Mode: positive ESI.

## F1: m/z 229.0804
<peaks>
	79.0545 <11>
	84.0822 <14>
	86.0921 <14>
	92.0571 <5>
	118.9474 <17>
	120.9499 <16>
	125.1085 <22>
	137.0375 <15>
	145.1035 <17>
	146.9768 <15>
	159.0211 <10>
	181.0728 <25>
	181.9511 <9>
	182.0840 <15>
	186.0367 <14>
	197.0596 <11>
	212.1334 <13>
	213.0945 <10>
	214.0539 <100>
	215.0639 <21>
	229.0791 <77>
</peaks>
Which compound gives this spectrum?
Best ion formula, uncertain: C13H13N2S+. A better scan would help confirm this. tR 159 s.
Candidates for C13H12N2S [M+H]+, with the chance of each: 1-methyl-4-methylthio-beta-carboline, CSc1cnc(C)c2[nH]c3ccccc3c12 (0.09); 10-methyl-3-phenothiazinamine, CN1c2ccccc2Sc2cc(N)ccc21 (0.05); other (0.86)
Peak assignments: 79.0545 C6H7+ (C7H6N2S lost); 186.0367 C11H8NS+ (C2H5N lost); 215.0639 C12H11N2S+ (CH2 lost); 229.0791 C13H13N2S+ precursor

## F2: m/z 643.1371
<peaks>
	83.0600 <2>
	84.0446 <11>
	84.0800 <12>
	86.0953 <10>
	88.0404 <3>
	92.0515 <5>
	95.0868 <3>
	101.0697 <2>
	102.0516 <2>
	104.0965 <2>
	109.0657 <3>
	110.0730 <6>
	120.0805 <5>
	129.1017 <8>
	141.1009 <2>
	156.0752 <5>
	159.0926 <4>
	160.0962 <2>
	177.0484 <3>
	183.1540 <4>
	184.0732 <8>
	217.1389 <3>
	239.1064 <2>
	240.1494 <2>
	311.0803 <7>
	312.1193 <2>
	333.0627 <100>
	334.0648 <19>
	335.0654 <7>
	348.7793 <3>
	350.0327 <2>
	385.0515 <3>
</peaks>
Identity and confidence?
Best ion formula, uncertain: C24H28N8NaO8S2+. A better scan would help confirm this. tR 163 s.
Peak assignments: 84.0446 C4H6NO+; 84.0800 C5H10N+; 86.0953 C5H12N+; 92.0515 C3H10NS+; 120.0805 C8H10N+; 129.1017 C6H13N2O+

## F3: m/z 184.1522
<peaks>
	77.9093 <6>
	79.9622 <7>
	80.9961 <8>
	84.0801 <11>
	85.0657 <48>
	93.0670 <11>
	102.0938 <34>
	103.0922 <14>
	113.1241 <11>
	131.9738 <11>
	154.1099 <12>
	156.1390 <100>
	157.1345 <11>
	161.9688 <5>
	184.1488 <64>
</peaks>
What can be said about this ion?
Likely inorganic or metal-containing ion. A better scan would help confirm this. tR 163 s.

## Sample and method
The study covers: Mus musculus, Trypanosoma cruzi
Mass spectrometer: maXis
Title: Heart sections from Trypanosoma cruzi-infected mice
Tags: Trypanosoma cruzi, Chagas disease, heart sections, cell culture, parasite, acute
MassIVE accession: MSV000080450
